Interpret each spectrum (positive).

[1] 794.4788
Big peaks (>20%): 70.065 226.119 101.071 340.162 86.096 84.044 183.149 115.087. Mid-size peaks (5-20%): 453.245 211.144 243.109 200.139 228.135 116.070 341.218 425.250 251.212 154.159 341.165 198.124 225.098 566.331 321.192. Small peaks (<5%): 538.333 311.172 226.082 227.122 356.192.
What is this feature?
[M+H]+ of C37H63N9O10; a weak lead is CCC(C)C(NC(=O)C(CC(N)=O)NC(=O)C(CCC(N)=O)NC(=O)C1CCCN1C(=O)C(N)CC(C)C)C(=O)NC(CC(C)C)C(=O)N1CCCC1C(=O)O or something close to it. Likely class: Polypeptides. Confidence 0.52. Elutes at 169 s.
Assigned peaks: 70.065 = C4H8N+; 84.044 = C4H6NO+; 86.096 = C5H12N+; 101.071 = C4H9N2O+; 115.087 = C5H11N2O+; 116.070 = C5H10NO2+; 154.159 = C10H20N+; 183.149 = C10H19N2O+; 198.124 = C9H16N3O2+; 200.139 = C9H18N3O2+; 211.144 = C11H19N2O2+; 225.098 = C9H13N4O3+; 226.082 = C9H12N3O4+; 226.119 = C10H16N3O3+; 228.135 = C10H18N3O3+; 243.109 = C9H15N4O4+; 251.212 = C15H27N2O+; 321.192 = C16H25N4O3+; 340.162 = C14H22N5O5+; 356.192 = C14H30NO9+

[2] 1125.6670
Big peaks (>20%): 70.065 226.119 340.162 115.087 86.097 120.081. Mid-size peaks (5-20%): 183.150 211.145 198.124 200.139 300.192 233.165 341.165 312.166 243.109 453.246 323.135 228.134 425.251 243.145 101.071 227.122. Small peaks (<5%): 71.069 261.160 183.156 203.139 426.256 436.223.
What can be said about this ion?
By mass alone: 120.081 C8H10N+, 115.087 C5H11N2O+, 101.071 C4H9N2O+, 86.097 C5H12N+, 70.065 C4H8N+. Possible markers: 120.081 (phenylalanine immonium), 86.097 (leucine or isoleucine immonium), 70.065 (proline immonium). Formula: undetermined. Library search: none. Elutes at 200 s.

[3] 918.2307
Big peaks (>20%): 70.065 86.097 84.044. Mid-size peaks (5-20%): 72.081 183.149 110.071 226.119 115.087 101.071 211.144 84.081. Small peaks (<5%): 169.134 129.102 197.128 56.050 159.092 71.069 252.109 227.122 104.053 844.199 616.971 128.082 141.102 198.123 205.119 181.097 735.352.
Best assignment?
By mass alone: 115.087 C5H11N2O+, 110.071 C5H8N3+, 101.071 C4H9N2O+, 86.097 C5H12N+, 84.081 C5H10N+, 84.044 C4H6NO+, 72.081 C4H10N+, 70.065 C4H8N+. Possible markers: 86.097 (leucine or isoleucine immonium), 84.044 (glutamate or glutamine fragment), 70.065 (proline immonium). Formula: undetermined. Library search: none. Elutes at 266 s.

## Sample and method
Source: Homo sapiens
Instrument: Q Exactive
Run details: material: human milk
